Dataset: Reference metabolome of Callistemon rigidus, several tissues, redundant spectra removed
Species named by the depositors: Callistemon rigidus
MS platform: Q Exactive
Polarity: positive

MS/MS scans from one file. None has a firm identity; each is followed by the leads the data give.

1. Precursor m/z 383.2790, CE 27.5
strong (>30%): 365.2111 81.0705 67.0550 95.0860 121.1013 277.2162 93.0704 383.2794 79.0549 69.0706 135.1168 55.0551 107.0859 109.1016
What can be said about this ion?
The ion is C22H39O5+.
Annotated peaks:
- 55.0551 = C4H7+
- 67.0550 = C5H7+
- 69.0706 = C5H9+
- 79.0549 = C6H7+
- 81.0705 = C6H9+
- 93.0704 = C7H9+
- 95.0860 = C7H11+
- 107.0859 = C8H11+
- 109.1016 = C8H13+
- 121.1013 = C9H13+
- 135.1168 = C10H15+
- 277.2162 = C18H29O2+
- 383.2794 = C22H39O5+ precursor

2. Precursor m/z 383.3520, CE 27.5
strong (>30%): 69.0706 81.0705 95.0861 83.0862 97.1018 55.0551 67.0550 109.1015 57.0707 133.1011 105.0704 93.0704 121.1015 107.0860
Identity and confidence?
A weak lead: FA 24:1;O, C24H46O3, [M+H]+.
Annotated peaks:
- 55.0551 = C4H7+
- 57.0707 = C4H9+
- 67.0550 = C5H7+
- 69.0706 = C5H9+
- 81.0705 = C6H9+
- 83.0862 = C6H11+
- 93.0704 = C7H9+
- 95.0861 = C7H11+
- 97.1018 = C7H13+
- 105.0704 = C8H9+
- 107.0860 = C8H11+
- 109.1015 = C8H13+
- 121.1015 = C9H13+
- 133.1011 = C10H13+

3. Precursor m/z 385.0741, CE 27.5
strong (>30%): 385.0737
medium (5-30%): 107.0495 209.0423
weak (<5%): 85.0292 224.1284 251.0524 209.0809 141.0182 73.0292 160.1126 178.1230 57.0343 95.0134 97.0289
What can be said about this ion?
Ion C14H18NaO11+, likely [M+Na]+ of C14H18O11; structure open.
Annotated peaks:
- 57.0343 = C3H5O+
- 73.0292 = C3H5O2+
- 85.0292 = C4H5O2+
- 95.0134 = C5H3O2+
- 97.0289 = C5H5O2+
- 107.0495 = C7H7O+
- 141.0182 = C6H5O4+
- 209.0423 = C8H10NaO5+
- 209.0809 = C11H13O4+
- 251.0524 = C10H12NaO6+
- 385.0737 = C14H18NaO11+ precursor

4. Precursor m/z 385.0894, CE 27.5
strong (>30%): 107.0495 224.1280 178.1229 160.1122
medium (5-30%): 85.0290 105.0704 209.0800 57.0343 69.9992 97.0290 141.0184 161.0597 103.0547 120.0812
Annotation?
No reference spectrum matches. Formula: undetermined. Low-mass fragments fit 160.1122 C11H14N+, 141.0184 C6H5O4+, 120.0812 C8H10N+, 107.0495 C7H7O+, 105.0704 C8H9+, 103.0547 C8H7+, 97.0290 C5H5O2+, 85.0290 C4H5O2+.

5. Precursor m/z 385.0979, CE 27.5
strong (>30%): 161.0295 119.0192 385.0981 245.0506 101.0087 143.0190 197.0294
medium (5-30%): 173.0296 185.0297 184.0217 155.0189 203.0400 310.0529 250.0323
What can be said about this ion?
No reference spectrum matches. Formula: undetermined.

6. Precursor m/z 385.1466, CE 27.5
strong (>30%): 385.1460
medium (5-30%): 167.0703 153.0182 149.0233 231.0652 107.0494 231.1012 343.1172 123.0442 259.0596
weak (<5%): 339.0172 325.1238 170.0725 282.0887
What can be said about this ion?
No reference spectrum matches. Ranked ion formulas (unconfirmed): C22H25O4S+, score 0.36; C16H26NaO9+, score 0.31. Low-mass fragments fit 123.0442 C7H7O2+, 107.0494 C7H7O+.

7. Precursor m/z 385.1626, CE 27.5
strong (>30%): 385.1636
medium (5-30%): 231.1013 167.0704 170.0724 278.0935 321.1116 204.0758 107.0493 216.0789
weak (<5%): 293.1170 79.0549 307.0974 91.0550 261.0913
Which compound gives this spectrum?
Ion formula probably C20H26NaO6+.
Annotated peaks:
- 79.0549 = C6H7+
- 91.0550 = C7H7+
- 107.0493 = C7H7O+
- 167.0704 = C9H11O3+
- 170.0724 = C12H10O+•
- 204.0758 = C10H13NaO3+•
- 216.0789 = C13H12O3+•
- 231.1013 = C14H15O3+
- 261.0913 = C18H13O2+
- 293.1170 = C19H17O3+ loss of CH9NaO3
- 385.1636 = C20H26NaO6+ precursor

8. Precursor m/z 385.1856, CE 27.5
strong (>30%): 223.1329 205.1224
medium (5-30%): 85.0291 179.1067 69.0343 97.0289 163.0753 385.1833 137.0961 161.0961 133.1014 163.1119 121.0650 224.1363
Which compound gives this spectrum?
Ion C19H29O8+, likely [M+H]+ of C19H28O8; structure open.
Annotated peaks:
- 69.0343 = C4H5O+
- 85.0291 = C4H5O2+
- 97.0289 = C5H5O2+
- 121.0650 = C8H9O+
- 133.1014 = C10H13+
- 137.0961 = C9H13O+
- 161.0961 = C11H13O+
- 163.0753 = C10H11O2+
- 163.1119 = C11H15O+
- 179.1067 = C11H15O2+
- 205.1224 = C13H17O2+
- 223.1329 = C13H19O3+
- 385.1833 = C19H29O8+ precursor

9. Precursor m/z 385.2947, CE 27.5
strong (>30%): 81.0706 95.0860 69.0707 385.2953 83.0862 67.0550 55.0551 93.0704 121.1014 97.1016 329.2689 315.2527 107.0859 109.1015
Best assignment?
Ion C22H41O5+, likely [M+H]+ of C22H40O5; structure open.
Annotated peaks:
- 55.0551 = C4H7+
- 67.0550 = C5H7+
- 69.0707 = C5H9+
- 81.0706 = C6H9+
- 83.0862 = C6H11+
- 93.0704 = C7H9+
- 95.0860 = C7H11+
- 97.1016 = C7H13+
- 107.0859 = C8H11+
- 109.1015 = C8H13+
- 121.1014 = C9H13+
- 315.2527 = C18H35O4+ loss of C4H6O
- 329.2689 = C19H37O4+ loss of C3H4O
- 385.2953 = C22H41O5+ precursor

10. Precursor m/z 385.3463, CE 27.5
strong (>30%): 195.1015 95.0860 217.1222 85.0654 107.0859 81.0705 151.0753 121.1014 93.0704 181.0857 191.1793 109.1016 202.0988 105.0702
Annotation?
The ion is C27H45O+.
Annotated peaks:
- 81.0705 = C6H9+
- 85.0654 = C5H9O+
- 93.0704 = C7H9+
- 95.0860 = C7H11+
- 105.0702 = C8H9+
- 107.0859 = C8H11+
- 109.1016 = C8H13+
- 121.1014 = C9H13+
- 191.1793 = C14H23+

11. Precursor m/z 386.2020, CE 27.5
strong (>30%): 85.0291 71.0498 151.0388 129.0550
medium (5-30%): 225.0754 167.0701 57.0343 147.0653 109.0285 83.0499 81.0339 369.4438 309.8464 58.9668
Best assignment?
Ion formula probably C15H32NO10+.
Structure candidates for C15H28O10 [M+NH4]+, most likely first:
- CC(C)OC1OC(COC2OC(C)C(O)C(O)C2O)C(O)C(O)C1O (0.26)
- CCCOC1OC(C)C(O)C(OC2OC(CO)C(O)C(O)C2O)C1O (0.11)
- CC(C)C1OC(COC2OC(CO)C(O)C(O)C2O)C(O)C(O)C1O (0.08)
- COCC1OC(OC2C(C)OC(COC)C(O)C2O)C(O)C(O)C1O (0.04)
- not listed (0.51)
Annotated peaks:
- 57.0343 = C3H5O+
- 71.0498 = C4H7O+
- 81.0339 = C5H5O+
- 83.0499 = C5H7O+
- 85.0291 = C4H5O2+
- 109.0285 = C6H5O2+
- 129.0550 = C6H9O3+
- 147.0653 = C6H11O4+
- 151.0388 = C8H7O3+
- 167.0701 = C9H11O3+

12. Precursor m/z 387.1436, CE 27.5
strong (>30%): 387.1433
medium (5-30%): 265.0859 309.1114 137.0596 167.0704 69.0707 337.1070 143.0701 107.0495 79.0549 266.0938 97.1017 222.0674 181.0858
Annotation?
Ion C21H23O7+, likely [M+H]+ of C21H22O7; structure open.
Annotated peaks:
- 69.0707 = C5H9+
- 79.0549 = C6H7+
- 97.1017 = C7H13+
- 107.0495 = C7H7O+
- 137.0596 = C8H9O2+
- 143.0701 = C7H11O3+
- 167.0704 = C9H11O3+
- 181.0858 = C10H13O3+
- 222.0674 = C15H10O2+•
- 265.0859 = C17H13O3+
- 266.0938 = C17H14O3+•
- 309.1114 = C19H17O4+ loss of C2H6O3
- 337.1070 = C20H17O5+ loss of CH6O2
- 387.1433 = C21H23O7+ precursor

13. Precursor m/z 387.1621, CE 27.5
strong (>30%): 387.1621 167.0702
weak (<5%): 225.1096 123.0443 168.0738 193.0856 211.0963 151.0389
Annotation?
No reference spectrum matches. Ranked ion formulas (unconfirmed): C16H28NaO9+, score 0.13. Low-mass fragments fit 123.0443 C7H7O2+.

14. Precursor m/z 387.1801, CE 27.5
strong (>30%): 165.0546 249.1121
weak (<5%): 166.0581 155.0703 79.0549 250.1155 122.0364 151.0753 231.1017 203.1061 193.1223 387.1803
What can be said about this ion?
Tentatively 1,4-bis(3,4-dimethoxyphenyl)-2,3-dimethylbutane-1,4-dione, COc1ccc(C(=O)C(C)C(C)C(=O)c2ccc(OC)c(OC)c2)cc1OC (C22H26O6, [M+H]+).
Structure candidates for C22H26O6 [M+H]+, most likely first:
- 1,4-bis(3,4-dimethoxyphenyl)-2,3-dimethylbutane-1,4-dione, COc1ccc(C(=O)C(C)C(C)C(=O)c2ccc(OC)c(OC)c2)cc1OC (0.61)
- CCC(C(C)=O)c1cc(OC)c(OC)cc1C(=O)c1ccc(OC)c(OC)c1 (0.12)
- CCC(=O)C(C)c1cc(OC)c(OC)cc1C(=O)c1ccc(OC)c(OC)c1 (0.06)
- not listed (0.21)
Annotated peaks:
- 165.0546 = C9H9O3+
- 249.1121 = C14H17O4+
- 387.1803 = C22H27O6+ precursor

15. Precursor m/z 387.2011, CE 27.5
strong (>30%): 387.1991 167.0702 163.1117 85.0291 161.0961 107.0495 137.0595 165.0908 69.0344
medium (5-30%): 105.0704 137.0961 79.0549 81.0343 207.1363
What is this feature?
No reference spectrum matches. Formula: undetermined. Low-mass fragments fit 163.1117 C11H15O+, 137.0961 C9H13O+, 107.0495 C7H7O+, 105.0704 C8H9+, 85.0291 C4H5O2+, 79.0549 C6H7+.

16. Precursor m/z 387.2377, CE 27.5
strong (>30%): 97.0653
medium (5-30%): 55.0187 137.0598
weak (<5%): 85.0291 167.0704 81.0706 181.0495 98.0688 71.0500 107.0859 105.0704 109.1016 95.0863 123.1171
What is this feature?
Ion formula probably C20H35O7+.
Structure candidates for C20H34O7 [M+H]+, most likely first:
- oleandolide, CC1CC2(CO2)C(=O)C(C)C(O)C(C)C(C)OC(=O)C(C)C(O)C(C)C1O (0.14)
- not listed (0.86)
Annotated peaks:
- 55.0187 = C3H3O+
- 85.0291 = C4H5O2+
- 97.0653 = C6H9O+
- 137.0598 = C8H9O2+
- 167.0704 = C9H11O3+

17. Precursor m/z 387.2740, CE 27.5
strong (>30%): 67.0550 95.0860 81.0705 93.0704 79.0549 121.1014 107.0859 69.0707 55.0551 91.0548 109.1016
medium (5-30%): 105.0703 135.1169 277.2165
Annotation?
Ion C21H39O6+, likely [M+H]+ of C21H38O6; structure open.
Annotated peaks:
- 55.0551 = C4H7+
- 67.0550 = C5H7+
- 69.0707 = C5H9+
- 79.0549 = C6H7+
- 81.0705 = C6H9+
- 91.0548 = C7H7+
- 93.0704 = C7H9+
- 95.0860 = C7H11+
- 105.0703 = C8H9+
- 107.0859 = C8H11+
- 109.1016 = C8H13+
- 121.1014 = C9H13+
- 135.1169 = C10H15+
- 277.2165 = C18H29O2+

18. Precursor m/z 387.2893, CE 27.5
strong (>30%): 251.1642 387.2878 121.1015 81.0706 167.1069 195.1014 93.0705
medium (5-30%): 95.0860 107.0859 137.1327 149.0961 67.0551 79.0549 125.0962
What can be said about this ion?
Ion C25H39O3+, likely [M+H]+ of C25H38O3; structure open.
Structure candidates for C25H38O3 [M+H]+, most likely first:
- CC(C)CC(CC1=CCC2CC1C2(C)C)C1C(=O)C(C)(C)C(=O)C(C)(C)C1=O (0.11)
- CC(C)CC1CC2(CC3CC(C2)C3(C)C)OC2=C1C(=O)C(C)(C)C(=O)C2(C)C (0.07)
- C=CC1(CCC=C(C)C)CC(CC(C)C)C2=C(O1)C(C)(C)C(=O)C(C)(C)C2=O (0.06)
- CC(C)=CCCC1=CCC2(C(=O)C(C)(C)C(=O)C(C)(C)C2=O)C(CC(C)C)C1 (0.04)
- CC(C)CC1C2=C(OC3(C)C=CC(C(C)C)CC13)C(C)(C)C(=O)C(C)(C)C2=O (0.03)
- not listed (0.69)
Annotated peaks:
- 67.0551 = C5H7+
- 79.0549 = C6H7+
- 81.0706 = C6H9+
- 93.0705 = C7H9+
- 95.0860 = C7H11+
- 107.0859 = C8H11+
- 121.1015 = C9H13+
- 125.0962 = C8H13O+
- 137.1327 = C10H17+
- 149.0961 = C10H13O+
- 167.1069 = C10H15O2+
- 195.1014 = C11H15O3+
- 251.1642 = C15H23O3+
- 387.2878 = C25H39O3+ precursor

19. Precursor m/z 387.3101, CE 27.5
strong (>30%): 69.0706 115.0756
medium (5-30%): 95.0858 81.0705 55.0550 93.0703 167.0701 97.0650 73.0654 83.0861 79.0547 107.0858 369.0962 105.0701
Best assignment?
Ion formula probably C22H43O5+.
Annotated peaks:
- 55.0550 = C4H7+
- 69.0706 = C5H9+
- 73.0654 = C4H9O+
- 79.0547 = C6H7+
- 81.0705 = C6H9+
- 83.0861 = C6H11+
- 93.0703 = C7H9+
- 95.0858 = C7H11+
- 97.0650 = C6H9O+
- 105.0701 = C8H9+
- 107.0858 = C8H11+
- 115.0756 = C6H11O2+
- 167.0701 = C9H11O3+

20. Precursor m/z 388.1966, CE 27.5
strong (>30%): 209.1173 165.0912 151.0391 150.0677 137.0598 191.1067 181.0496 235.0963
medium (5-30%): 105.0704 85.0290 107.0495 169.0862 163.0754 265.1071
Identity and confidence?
Ion C18H30NO8+, likely [M+NH4]+ of C18H26O8; structure open.
Annotated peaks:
- 85.0290 = C4H5O2+
- 105.0704 = C8H9+
- 107.0495 = C7H7O+
- 137.0598 = C8H9O2+
- 150.0677 = C9H10O2+•
- 151.0391 = C8H7O3+
- 163.0754 = C10H11O2+
- 165.0912 = C10H13O2+
- 169.0862 = C9H13O3+
- 181.0496 = C9H9O4+
- 191.1067 = C12H15O2+
- 209.1173 = C12H17O3+

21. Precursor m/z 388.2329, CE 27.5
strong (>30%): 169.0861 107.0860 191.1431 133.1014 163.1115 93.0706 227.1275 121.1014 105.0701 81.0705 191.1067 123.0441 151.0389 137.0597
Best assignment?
Ion formula probably C19H34NO7+.
Structure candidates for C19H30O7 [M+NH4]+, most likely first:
- 5-Megastigmen-7-yne-3,9-diol 3-glucoside, CC1=C(C#CC(C)O)C(C)(C)CC(OC2OC(CO)C(O)C(O)C2O)C1 (0.09)
- CC(=O)C=CC1C(C)=CC(OC2OC(CO)C(O)C(O)C2O)CC1(C)C (0.04)
- not listed (0.87)
Annotated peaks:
- 81.0705 = C6H9+
- 93.0706 = C7H9+
- 105.0701 = C8H9+
- 107.0860 = C8H11+
- 121.1014 = C9H13+
- 123.0441 = C7H7O2+
- 133.1014 = C10H13+
- 137.0597 = C8H9O2+
- 151.0389 = C8H7O3+
- 163.1115 = C11H15O+
- 169.0861 = C9H13O3+
- 191.1067 = C12H15O2+
- 191.1431 = C13H19O+
- 227.1275 = C12H19O4+

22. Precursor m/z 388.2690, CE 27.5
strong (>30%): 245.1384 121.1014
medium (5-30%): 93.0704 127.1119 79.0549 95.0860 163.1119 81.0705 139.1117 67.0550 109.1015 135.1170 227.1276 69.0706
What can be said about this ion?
Ion formula probably C20H38NO6+.
Annotated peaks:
- 67.0550 = C5H7+
- 69.0706 = C5H9+
- 79.0549 = C6H7+
- 81.0705 = C6H9+
- 93.0704 = C7H9+
- 95.0860 = C7H11+
- 109.1015 = C8H13+
- 121.1014 = C9H13+
- 127.1119 = C8H15O+
- 135.1170 = C10H15+
- 139.1117 = C9H15O+
- 163.1119 = C11H15O+
- 227.1276 = C12H19O4+
- 245.1384 = C12H21O5+

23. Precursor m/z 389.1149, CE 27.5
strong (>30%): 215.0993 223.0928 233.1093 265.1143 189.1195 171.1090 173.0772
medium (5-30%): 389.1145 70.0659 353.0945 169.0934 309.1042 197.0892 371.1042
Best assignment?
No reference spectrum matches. Formula: undetermined. Mass differences fit H2O to 371.1042, 2 H2O to 353.0945.

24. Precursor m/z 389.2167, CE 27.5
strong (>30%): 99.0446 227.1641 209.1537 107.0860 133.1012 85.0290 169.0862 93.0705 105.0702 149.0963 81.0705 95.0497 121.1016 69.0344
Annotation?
Ion C19H33O8+, likely [M+H]+ of C19H32O8; structure open.
Annotated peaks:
- 69.0344 = C4H5O+
- 81.0705 = C6H9+
- 85.0290 = C4H5O2+
- 93.0705 = C7H9+
- 95.0497 = C6H7O+
- 99.0446 = C5H7O2+
- 105.0702 = C8H9+
- 107.0860 = C8H11+
- 121.1016 = C9H13+
- 133.1012 = C10H13+
- 149.0963 = C10H13O+
- 169.0862 = C9H13O3+
- 209.1537 = C13H21O2+
- 227.1641 = C13H23O3+

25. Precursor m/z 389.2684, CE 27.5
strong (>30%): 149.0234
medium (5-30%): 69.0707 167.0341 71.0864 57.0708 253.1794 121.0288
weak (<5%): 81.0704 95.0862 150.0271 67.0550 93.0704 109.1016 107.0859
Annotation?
Ion C24H37O4+, likely [M+H]+ of C24H36O4; structure open. Likely class: Benzene and substituted derivatives.
Structure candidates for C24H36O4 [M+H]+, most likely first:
- 2-O-(2-cyclohexylethyl) 1-O-octyl benzene-1,2-dicarboxylate, CCCCCCCCOC(=O)c1ccccc1C(=O)OCCC1CCCCC1 (0.13)
- CCCCC(CC)COC(=O)c1ccccc1C(=O)OCCC1CCCCC1 (0.13)
- 2-O-(2-ethylcyclohexyl) 1-O-octyl benzene-1,2-dicarboxylate, CCCCCCCCOC(=O)c1ccccc1C(=O)OC1CCCCC1CC (0.05)
- not listed (0.69)
Annotated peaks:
- 57.0708 = C4H9+
- 69.0707 = C5H9+
- 71.0864 = C5H11+
- 81.0704 = C6H9+
- 95.0862 = C7H11+
- 121.0288 = C7H5O2+
- 149.0234 = C8H5O3+
- 167.0341 = C8H7O4+
- 253.1794 = C15H25O3+

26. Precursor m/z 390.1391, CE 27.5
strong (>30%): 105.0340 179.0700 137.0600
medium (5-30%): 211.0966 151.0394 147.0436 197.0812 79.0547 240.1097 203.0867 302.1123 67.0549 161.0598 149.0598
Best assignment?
[M+NH4]+ of C16H20O10; a weak lead is O=C(OCC(O)COC1OC(C(=O)O)C(O)C(O)C1O)c1ccccc1 or something close to it.
Structure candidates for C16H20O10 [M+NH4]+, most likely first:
- O=C(OCC(O)COC1OC(C(=O)O)C(O)C(O)C1O)c1ccccc1 (0.46)
- not listed (0.54)
Annotated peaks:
- 67.0549 = C5H7+
- 79.0547 = C6H7+
- 105.0340 = C7H5O+
- 137.0600 = C8H9O2+
- 147.0436 = C9H7O2+
- 149.0598 = C9H9O2+
- 151.0394 = C8H7O3+
- 161.0598 = C10H9O2+
- 179.0700 = C10H11O3+
- 197.0812 = C10H13O4+
- 211.0966 = C11H15O4+

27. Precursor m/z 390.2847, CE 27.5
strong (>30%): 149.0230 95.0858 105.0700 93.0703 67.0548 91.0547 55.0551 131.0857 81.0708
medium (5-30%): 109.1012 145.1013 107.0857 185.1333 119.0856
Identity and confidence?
Ion formula probably C20H40NO6+.
Annotated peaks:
- 55.0551 = C4H7+
- 67.0548 = C5H7+
- 81.0708 = C6H9+
- 91.0547 = C7H7+
- 93.0703 = C7H9+
- 95.0858 = C7H11+
- 105.0700 = C8H9+
- 107.0857 = C8H11+
- 109.1012 = C8H13+
- 119.0856 = C9H11+
- 131.0857 = C10H11+
- 145.1013 = C11H13+
- 149.0230 = C8H5O3+
- 185.1333 = C14H17+

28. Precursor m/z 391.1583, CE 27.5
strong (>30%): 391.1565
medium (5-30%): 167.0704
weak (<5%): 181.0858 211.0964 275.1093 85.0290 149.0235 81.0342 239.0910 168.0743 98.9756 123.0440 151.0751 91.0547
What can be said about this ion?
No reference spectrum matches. Formula: undetermined. Low-mass fragments fit 123.0440 C7H7O2+, 91.0547 C7H7+, 85.0290 C4H5O2+, 81.0342 C5H5O+.

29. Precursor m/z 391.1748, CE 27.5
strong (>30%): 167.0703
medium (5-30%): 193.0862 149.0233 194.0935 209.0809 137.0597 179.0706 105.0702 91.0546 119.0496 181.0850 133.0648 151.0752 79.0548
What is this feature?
Ion C21H27O7+, likely [M+H]+ of C21H26O7; structure open.
Annotated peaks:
- 79.0548 = C6H7+
- 91.0546 = C7H7+
- 105.0702 = C8H9+
- 119.0496 = C8H7O+
- 133.0648 = C9H9O+
- 137.0597 = C8H9O2+
- 149.0233 = C8H5O3+
- 151.0752 = C9H11O2+
- 167.0703 = C9H11O3+
- 179.0706 = C10H11O3+
- 193.0862 = C11H13O3+
- 194.0935 = C11H14O3+•
- 209.0809 = C11H13O4+
